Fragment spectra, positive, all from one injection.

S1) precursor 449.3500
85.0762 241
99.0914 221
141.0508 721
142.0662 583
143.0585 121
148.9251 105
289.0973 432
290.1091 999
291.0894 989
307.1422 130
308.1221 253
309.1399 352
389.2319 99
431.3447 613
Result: Fragments with one fitting formula: 99.0914 C5H11N2+, 85.0762 C4H9N2+. No confident formula. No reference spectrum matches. Elutes at 72.5 min.

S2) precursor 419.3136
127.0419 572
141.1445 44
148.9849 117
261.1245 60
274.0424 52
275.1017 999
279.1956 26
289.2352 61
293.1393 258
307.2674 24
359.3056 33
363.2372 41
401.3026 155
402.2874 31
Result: Tentative composition C26H43O4+. Much of the strong signal is not assigned to this ion. Elutes at 72.5 min.

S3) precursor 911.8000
599.5516 55
601.6462 20
605.5784 104
606.5924 28
607.6294 74
608.6155 77
609.6827 78
610.7079 52
627.5724 999 C42H75O3+
628.5797 160 C42H76O3+•
629.5712 310 C38H77O6+
630.5638 42
655.6112 82
Result: C57H108NaO6+; most likely C57H108O6 as [M+Na]+. No structure assigned. Likely class: Glycerolipids. This scan alone may not settle the call. Elutes at 72.2 min.

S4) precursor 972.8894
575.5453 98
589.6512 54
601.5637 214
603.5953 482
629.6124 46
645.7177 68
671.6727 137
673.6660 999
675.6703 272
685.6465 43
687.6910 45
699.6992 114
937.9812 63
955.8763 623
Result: Tentative composition C62H118NO6+. Elutes at 72.5 min.

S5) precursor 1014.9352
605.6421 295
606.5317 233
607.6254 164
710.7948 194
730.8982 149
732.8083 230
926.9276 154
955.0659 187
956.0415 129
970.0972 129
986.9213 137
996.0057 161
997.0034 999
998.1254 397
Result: Tentative composition C65H124NO6+. Elutes at 72.2 min.

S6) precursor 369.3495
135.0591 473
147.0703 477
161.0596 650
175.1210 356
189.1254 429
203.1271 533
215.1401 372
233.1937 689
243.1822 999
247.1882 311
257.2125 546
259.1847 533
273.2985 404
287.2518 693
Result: The ion is C27H45+. This scan alone may not settle the call. Much of the strong signal is not assigned to this ion. Elutes at 72.2 min.

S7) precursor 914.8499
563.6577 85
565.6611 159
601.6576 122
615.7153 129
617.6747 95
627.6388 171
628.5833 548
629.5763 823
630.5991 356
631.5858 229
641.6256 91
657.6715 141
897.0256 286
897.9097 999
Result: Tentative composition C59H112NO5+. This scan alone may not settle the call. Elutes at 72.3 min.

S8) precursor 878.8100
576.6819 34
577.5904 985 C39H77O2+
578.5966 236
579.5678 797 C38H75O3+
580.4861 35
603.6040 32
604.6425 126
605.5686 999
606.2404 59
607.5496 28
861.8121 137
Result: The ion is C55H108NO6+. This scan alone may not settle the call. Elutes at 72.2 min.

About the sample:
Organism or sample type: Mus musculus
Acquired on: LTQ Orbitrap Velos
Method: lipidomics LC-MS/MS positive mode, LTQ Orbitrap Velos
Material: lung
Time: 1 days
Title: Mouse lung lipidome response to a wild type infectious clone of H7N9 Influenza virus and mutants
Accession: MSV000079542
